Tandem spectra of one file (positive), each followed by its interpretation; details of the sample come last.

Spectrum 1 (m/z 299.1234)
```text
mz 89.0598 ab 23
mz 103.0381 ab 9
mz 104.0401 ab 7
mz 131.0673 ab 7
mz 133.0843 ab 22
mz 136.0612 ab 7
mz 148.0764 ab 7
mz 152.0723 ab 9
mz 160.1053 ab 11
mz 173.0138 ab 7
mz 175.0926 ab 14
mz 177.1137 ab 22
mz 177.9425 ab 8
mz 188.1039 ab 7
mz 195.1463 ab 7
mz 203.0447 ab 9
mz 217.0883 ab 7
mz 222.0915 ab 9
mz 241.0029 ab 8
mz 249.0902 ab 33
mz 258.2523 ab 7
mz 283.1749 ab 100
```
Fragments with one fitting formula: 103.0381 C4H7O3+, 89.0598 C4H9O2+. Commonly read as 89.0598 (polyethylene glycol unit), though other structures fit. No formula scored well. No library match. Eluted at 2.2 min.

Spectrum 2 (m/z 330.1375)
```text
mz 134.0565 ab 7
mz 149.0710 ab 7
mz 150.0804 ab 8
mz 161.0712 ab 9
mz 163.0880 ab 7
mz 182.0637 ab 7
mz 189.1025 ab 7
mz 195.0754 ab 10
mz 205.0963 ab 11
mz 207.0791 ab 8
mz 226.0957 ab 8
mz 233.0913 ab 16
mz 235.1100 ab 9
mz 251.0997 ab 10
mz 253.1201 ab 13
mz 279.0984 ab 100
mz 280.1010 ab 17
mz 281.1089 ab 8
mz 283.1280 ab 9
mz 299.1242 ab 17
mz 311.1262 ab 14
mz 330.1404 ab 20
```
Likely calcium adduct ion: CaC9H28N3O5S+. Confidence 0.58. Eluted at 2.2 min.

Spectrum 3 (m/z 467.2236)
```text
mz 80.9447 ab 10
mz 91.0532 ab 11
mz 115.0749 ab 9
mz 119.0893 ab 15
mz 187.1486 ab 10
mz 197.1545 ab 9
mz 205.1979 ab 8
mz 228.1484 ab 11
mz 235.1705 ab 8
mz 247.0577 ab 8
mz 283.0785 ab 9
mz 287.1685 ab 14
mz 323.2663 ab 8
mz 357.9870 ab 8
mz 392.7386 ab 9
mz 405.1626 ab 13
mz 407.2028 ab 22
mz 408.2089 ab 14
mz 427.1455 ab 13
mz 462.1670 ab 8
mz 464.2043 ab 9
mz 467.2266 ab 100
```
Mass differences fit C2H4O2 to 407.2028. Fragments with one fitting formula: 91.0532 C7H7+. Commonly read as 91.0532 (benzyl or tropylium), though other structures fit. No formula scored well. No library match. Eluted at 5.3 min.

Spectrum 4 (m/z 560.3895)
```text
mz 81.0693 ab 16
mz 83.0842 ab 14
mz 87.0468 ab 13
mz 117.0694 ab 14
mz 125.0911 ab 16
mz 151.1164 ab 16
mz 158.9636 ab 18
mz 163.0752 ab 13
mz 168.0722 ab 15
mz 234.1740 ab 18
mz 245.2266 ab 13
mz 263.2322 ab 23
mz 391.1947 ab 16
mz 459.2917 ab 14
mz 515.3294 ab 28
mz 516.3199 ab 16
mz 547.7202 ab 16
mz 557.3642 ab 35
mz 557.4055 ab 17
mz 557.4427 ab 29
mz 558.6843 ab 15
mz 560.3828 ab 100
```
Mass differences fit C2H7N to 515.3294. Fragments with one fitting formula: 117.0694 C9H9+, 81.0693 C6H9+. No formula scored well. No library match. Eluted at 10.3 min.

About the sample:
Organism: Homo sapiens
Mass spectrometer: maXis impact HD
Extract: 90% ethanol-water
Method: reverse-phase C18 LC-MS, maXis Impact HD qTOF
Material: stool (fecal swab)
Data set: American Gut Phase 1 - Metabolomics
MassIVE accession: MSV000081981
